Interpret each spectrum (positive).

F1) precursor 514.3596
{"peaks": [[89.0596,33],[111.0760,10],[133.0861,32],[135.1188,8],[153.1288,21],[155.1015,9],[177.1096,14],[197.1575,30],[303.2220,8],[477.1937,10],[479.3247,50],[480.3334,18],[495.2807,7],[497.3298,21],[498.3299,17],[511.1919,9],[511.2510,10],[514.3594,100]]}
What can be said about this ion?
Best ion formula, uncertain: C24H52NO10+. A better scan would help confirm this. tR 4.4 min.

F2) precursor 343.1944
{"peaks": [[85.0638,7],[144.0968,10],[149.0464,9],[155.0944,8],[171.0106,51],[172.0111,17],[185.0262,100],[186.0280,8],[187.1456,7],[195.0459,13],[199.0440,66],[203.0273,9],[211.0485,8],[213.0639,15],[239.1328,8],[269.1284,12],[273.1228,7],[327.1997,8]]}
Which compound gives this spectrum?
Likely formula C18H30O4S ([M+H]+, ion C18H31O4S+). Estimated probability 0.77. tR 4.5 min.
Assigned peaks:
  185.0262: C8H9O3S+
  171.0106: C7H7O3S+
  85.0638: C5H9O+

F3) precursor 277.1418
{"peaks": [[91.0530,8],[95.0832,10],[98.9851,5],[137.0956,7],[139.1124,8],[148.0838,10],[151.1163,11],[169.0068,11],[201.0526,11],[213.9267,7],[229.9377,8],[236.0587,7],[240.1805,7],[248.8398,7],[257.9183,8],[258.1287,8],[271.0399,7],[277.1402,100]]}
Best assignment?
Best ion formula, uncertain: C14H22NaO4+. Another ion of the same compound would help confirm this. tR 4.6 min.

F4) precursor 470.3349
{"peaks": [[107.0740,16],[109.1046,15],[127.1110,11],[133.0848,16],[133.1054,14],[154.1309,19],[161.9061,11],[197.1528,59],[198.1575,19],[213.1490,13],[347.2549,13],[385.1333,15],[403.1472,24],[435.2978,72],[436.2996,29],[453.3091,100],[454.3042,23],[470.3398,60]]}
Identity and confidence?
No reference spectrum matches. Candidate ion formulas, none certain: C26H45N3NaO3+, score 0.36. Neutral losses: NH3 to 453.3091, H2O + NH3 to 435.2978. tR 4.3 min.

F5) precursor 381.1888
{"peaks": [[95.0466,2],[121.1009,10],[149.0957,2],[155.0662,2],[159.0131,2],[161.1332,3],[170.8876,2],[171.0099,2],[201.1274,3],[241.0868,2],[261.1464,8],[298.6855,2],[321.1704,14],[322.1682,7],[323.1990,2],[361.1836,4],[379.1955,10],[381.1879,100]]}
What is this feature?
Composition C18H30NaO7+; not identified further. A better scan would help confirm this. tR 4.8 min.

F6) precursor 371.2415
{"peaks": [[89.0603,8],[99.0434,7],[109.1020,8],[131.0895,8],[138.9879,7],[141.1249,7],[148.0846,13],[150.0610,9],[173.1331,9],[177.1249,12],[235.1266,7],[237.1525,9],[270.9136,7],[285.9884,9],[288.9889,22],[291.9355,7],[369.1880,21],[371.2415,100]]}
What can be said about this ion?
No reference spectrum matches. Formula: undetermined. Low-mass fragments fit 173.1331 C13H17+, 109.1020 C8H13+, 89.0603 C4H9O2+. Commonly read as 89.0603 (polyethylene glycol unit), though other structures fit. tR 4.7 min.

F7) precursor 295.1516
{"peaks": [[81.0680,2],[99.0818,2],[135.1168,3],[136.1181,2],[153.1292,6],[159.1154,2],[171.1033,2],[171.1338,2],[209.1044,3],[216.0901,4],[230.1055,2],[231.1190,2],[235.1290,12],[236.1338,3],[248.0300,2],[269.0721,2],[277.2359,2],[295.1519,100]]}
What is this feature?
Best ion formula, uncertain: C14H24NaO5+. tR 4.5 min.

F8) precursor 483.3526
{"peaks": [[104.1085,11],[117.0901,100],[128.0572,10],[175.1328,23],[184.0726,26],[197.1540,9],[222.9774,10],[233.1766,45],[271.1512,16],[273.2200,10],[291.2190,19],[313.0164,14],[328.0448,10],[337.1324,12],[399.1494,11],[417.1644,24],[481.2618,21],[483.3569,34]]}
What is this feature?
Tentatively PPG (8), CC(O)COC(C)COC(C)COC(C)COC(C)COC(C)COC(C)COC(C)CO (C24H50O9, [M+H]+). tR 4.5 min.

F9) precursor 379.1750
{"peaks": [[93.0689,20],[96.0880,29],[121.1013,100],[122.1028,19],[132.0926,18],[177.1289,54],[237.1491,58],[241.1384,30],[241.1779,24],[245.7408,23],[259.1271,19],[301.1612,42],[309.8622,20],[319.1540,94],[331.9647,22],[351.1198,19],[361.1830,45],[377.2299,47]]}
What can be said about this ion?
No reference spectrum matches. Formula: undetermined. Neutral losses: C2H4O2 to 319.1540. Low-mass fragments fit 121.1013 C9H13+, 93.0689 C7H9+. tR 4.7 min.

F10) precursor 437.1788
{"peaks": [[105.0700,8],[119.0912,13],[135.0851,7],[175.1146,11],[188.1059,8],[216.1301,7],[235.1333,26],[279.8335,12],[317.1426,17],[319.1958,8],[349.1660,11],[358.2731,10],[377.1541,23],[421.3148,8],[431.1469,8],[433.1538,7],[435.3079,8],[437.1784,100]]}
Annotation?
Best ion formula, uncertain: C20H30NaO9+. A better scan would help confirm this. tR 4.4 min.

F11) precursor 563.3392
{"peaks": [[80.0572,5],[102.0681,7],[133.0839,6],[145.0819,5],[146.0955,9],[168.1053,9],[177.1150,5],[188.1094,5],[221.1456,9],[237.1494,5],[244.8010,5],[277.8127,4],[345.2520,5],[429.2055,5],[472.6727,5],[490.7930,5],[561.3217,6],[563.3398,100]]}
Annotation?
Best ion formula, uncertain: C26H52NaO11+. The call may need more than this one scan. tR 4.4 min.

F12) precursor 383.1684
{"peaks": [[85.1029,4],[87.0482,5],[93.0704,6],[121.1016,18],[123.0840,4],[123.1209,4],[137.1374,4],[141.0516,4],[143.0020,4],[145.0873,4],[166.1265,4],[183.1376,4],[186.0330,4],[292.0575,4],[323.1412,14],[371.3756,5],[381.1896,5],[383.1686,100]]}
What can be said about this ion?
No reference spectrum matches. Formula: undetermined. Low-mass fragments fit 121.1016 C9H13+, 93.0704 C7H9+. tR 4.7 min.

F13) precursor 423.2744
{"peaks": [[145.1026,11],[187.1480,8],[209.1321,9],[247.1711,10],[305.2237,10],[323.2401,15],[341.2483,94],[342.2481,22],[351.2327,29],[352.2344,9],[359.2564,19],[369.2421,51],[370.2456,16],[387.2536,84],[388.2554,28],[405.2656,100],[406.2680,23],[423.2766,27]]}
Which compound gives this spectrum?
Likely formula C24H38O6 ([M+H]+, ion C24H39O6+). Likely class: Steroids and steroid derivatives. Estimated probability 0.93. tR 4.3 min.
Assigned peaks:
  423.2766: C24H39O6+ precursor
  387.2536: C24H35O4+
  369.2421: C24H33O3+
  359.2564: C23H35O3+
  351.2327: C24H31O2+
  341.2483: C23H33O2+
  323.2401: C16H35O6+
  305.2237: C23H29+
  209.1321: C16H17+
  187.1480: C14H19+

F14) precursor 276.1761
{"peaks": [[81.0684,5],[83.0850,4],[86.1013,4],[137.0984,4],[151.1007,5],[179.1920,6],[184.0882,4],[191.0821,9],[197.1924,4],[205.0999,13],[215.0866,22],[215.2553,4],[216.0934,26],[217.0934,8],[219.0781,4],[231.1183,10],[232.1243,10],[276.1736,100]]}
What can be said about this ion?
Tentatively cyclobenzaprine, CN(C)CCC=C1c2ccccc2C=Cc2ccccc21 (C20H21N, [M+H]+). tR 4.4 min.

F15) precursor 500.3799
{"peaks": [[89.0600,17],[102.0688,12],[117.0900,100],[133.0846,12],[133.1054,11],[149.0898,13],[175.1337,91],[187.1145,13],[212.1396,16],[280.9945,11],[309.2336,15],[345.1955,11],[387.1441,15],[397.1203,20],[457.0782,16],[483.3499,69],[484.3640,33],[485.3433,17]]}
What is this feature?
Tentatively PPG (8), CC(O)COC(C)COC(C)COC(C)COC(C)COC(C)COC(C)COC(C)CO (C24H50O9, [M+NH4]+). tR 4.5 min.

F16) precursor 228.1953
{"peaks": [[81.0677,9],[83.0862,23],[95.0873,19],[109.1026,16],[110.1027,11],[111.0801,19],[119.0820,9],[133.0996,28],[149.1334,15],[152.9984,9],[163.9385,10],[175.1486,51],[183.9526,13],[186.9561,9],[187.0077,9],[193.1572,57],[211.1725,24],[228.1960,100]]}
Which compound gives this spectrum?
Composition C13H26NO2+; not identified further. tR 4.6 min.

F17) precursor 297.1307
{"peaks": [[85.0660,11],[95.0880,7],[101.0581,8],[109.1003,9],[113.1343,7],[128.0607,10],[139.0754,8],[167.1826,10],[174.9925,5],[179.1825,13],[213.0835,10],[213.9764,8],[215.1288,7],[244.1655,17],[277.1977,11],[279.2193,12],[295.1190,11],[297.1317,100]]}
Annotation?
Best ion formula, uncertain: C13H22NaO6+. A better scan would help confirm this. tR 4.4 min.

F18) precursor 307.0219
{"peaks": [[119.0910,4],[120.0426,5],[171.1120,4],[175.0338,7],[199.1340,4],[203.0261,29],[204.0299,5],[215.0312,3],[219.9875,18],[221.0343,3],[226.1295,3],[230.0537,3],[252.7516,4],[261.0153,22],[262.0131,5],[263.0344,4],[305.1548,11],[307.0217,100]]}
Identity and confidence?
Likely formula C13H10N2O3S2 ([M+H]+, ion C13H11N2O3S2+). A better scan would help confirm this. Estimated probability 0.74. tR 4.4 min.
Assigned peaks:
  307.0217: C13H11N2O3S2+ precursor
  261.0153: C12H9N2OS2+
  219.9875: C10H6NOS2+
  203.0261: C10H7N2OS+
Chance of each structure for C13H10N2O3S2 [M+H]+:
  0.39 O=C(O)C1CSC(c2csc(-c3ccccc3O)n2)=N1
  0.04 C=COc1ccc2nc(C3=NC(C(=O)O)CS3)sc2c1
  0.57 not listed

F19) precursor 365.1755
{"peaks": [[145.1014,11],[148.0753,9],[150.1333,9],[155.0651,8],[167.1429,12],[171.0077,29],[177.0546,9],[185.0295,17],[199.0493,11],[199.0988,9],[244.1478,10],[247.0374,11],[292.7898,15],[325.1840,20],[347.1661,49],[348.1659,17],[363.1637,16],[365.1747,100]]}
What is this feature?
Best ion formula, uncertain: C18H30NaO4S+. Another ion of the same compound would help confirm this. tR 4.5 min.

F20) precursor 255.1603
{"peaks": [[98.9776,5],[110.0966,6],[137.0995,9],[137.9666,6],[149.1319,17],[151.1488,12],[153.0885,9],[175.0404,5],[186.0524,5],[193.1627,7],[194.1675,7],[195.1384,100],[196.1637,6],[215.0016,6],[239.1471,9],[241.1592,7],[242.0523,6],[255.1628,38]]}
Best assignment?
Likely formula C14H22O4 ([M+H]+, ion C14H23O4+). A better scan would help confirm this. Estimated probability 0.73. tR 4.6 min.
Assigned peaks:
  195.1384: C12H19O2+
  151.1488: C11H19+
  149.1319: C11H17+

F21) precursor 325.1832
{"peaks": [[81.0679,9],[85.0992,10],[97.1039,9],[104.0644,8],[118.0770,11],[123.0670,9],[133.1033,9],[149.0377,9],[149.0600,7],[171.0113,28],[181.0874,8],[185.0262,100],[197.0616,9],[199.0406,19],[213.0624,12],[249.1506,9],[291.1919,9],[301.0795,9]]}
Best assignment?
Best ion formula, uncertain: C18H29O3S+. Estimated probability 0.79. tR 4.5 min.
Assigned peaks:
  249.1506: C12H25O3S+
  197.0616: C10H13O2S+
  185.0262: C8H9O3S+
  171.0113: C7H7O3S+
  149.0600: C9H9O2+
  118.0770: C9H10+•

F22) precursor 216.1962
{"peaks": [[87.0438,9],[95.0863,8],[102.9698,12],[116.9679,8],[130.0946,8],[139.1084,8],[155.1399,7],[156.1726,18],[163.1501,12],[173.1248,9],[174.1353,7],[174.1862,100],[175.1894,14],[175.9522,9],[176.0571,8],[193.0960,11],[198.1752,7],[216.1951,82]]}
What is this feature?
Best ion formula, uncertain: C12H26NO2+. tR 4.6 min.

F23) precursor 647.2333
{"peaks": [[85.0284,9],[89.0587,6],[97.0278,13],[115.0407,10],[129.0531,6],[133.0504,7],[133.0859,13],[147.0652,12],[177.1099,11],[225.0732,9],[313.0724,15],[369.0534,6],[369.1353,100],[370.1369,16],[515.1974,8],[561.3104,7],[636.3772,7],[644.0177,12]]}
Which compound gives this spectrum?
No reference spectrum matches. Formula: undetermined. Low-mass fragments fit 89.0587 C4H9O2+, 85.0284 C4H5O2+. tR 4.7 min.

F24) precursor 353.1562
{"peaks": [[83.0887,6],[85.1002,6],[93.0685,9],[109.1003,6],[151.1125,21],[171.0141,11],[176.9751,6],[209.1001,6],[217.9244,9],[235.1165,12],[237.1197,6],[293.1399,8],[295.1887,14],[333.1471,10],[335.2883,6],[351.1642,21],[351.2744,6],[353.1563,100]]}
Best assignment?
Best ion formula, uncertain: C16H26NaO7+. tR 4.4 min.

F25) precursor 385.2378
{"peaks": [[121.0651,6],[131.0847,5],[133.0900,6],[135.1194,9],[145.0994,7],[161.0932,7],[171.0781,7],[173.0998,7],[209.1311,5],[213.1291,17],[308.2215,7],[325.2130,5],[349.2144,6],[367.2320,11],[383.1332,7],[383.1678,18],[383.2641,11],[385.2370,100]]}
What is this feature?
Best ion formula, uncertain: C24H33O4+. tR 4.8 min.

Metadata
Organism or sample type: Homo sapiens
MS platform: maXis
Study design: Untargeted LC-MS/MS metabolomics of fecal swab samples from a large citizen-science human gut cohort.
Material: feces
Extract: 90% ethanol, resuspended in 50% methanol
Clinical group: healthy
Dataset: AmericanGut3K dataset
